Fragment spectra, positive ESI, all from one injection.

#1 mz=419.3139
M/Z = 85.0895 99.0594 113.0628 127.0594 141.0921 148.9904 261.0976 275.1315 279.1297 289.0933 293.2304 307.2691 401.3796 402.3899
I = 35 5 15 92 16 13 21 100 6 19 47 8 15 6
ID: The ion is C26H43O4+. This scan alone may not settle the call. Some main peaks are unassigned, so the spectrum may be mixed. RT 785 s.

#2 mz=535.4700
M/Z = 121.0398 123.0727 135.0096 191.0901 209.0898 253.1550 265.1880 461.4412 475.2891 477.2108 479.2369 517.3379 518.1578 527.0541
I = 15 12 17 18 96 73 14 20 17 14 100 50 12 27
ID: The ion is C34H63O4+. This scan alone may not settle the call. Some main peaks are unassigned, so the spectrum may be mixed. RT 794 s.

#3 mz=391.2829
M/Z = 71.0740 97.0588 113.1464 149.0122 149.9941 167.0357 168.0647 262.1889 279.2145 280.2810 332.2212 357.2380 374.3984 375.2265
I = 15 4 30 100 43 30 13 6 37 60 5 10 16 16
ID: Ion formula probably C24H39O4+. This scan alone may not settle the call. Some main peaks are unassigned, so the spectrum may be mixed. RT 805 s.

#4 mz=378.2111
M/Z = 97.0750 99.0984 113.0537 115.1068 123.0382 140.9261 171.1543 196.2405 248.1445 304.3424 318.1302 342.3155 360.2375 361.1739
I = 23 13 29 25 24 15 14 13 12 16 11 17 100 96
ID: Ion formula probably C17H32NO8+. This scan alone may not settle the call. Some main peaks are unassigned, so the spectrum may be mixed. RT 807 s.

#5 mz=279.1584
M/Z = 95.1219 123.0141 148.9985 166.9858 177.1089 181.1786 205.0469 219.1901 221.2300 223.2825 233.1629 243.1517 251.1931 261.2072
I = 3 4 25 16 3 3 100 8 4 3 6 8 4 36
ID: The ion is C16H23O4+. This scan alone may not settle the call. Some main peaks are unassigned, so the spectrum may be mixed. RT 812 s.

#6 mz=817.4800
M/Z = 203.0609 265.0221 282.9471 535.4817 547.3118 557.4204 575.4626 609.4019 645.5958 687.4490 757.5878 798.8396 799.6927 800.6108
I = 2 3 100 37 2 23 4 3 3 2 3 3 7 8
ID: The ion is C40H75NaO13P+. This scan alone may not settle the call. RT 813 s.

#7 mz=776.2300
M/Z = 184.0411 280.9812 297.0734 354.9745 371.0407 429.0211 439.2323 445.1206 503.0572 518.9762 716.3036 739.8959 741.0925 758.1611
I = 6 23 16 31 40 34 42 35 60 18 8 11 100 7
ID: Likely siloxane background ion. This scan alone may not settle the call. RT 815 s.

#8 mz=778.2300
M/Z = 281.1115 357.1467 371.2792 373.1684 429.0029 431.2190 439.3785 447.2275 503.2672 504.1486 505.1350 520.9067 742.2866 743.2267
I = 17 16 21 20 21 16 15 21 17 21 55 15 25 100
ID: Likely siloxane background ion. This scan alone may not settle the call. RT 816 s.

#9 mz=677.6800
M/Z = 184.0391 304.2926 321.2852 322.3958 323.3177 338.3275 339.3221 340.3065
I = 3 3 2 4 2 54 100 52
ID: Ion formula probably C44H87N2O2+. What was isolated is the M+2 isotope of that ion. RT 822 s.

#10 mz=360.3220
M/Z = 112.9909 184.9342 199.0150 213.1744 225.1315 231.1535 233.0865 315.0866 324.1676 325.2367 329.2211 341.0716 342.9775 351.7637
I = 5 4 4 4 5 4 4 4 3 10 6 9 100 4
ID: The ion is C22H43NNaO+. Another ion of the same compound would help confirm this. Some main peaks are unassigned, so the spectrum may be mixed. RT 828 s.

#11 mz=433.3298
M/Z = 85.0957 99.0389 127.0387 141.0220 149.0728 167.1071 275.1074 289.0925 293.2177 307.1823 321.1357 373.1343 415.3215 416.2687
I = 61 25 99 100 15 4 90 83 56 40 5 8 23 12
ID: Ion formula probably C27H45O4+. Some main peaks are unassigned, so the spectrum may be mixed. RT 831 s.

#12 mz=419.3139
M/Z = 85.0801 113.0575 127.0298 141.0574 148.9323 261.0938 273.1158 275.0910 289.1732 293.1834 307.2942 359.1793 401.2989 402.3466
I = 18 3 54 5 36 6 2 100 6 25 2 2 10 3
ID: The ion is C26H43O4+. This scan alone may not settle the call. Some main peaks are unassigned, so the spectrum may be mixed. RT 834 s.

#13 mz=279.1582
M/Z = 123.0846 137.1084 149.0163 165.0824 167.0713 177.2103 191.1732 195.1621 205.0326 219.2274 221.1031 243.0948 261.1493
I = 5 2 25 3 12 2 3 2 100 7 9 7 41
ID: Ion formula probably C16H23O4+. Some main peaks are unassigned, so the spectrum may be mixed. RT 837 s.

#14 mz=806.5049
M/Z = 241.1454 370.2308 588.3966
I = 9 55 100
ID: C48H69N3NaO6+; most likely C48H69N3O6 as [M+Na]+. No structure assigned. Likely class: Benzene and substituted derivatives. This scan alone may not settle the call. RT 847 s.
Candidates for C48H69N3O6 [M+Na]+, with the chance of each: Irganox 3114, CC(C)(C)c1cc(Cn2c(=O)n(Cc3cc(C(C)(C)C)c(O)c(C(C)(C)C)c3)c(=O)n(Cc3cc(C(C)(C)C)c(O)c(C(C)(C)C)c3)c2=O)cc(C(C)(C)C)c1O (30%) | something else (70%)
Peak assignments: 370.2308 C16H33N3NaO5+

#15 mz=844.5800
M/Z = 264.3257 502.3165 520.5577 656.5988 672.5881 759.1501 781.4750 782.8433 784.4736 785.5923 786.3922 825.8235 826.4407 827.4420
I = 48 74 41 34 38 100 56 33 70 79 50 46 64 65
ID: Ion formula probably C49H83NO8P+. This scan alone may not settle the call. RT 849 s.

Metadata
Organism: Homo sapiens
MS platform: LTQ Velos ETD
Material: blood plasma
Method: LC-MS/MS lipidomics positive mode
Clinical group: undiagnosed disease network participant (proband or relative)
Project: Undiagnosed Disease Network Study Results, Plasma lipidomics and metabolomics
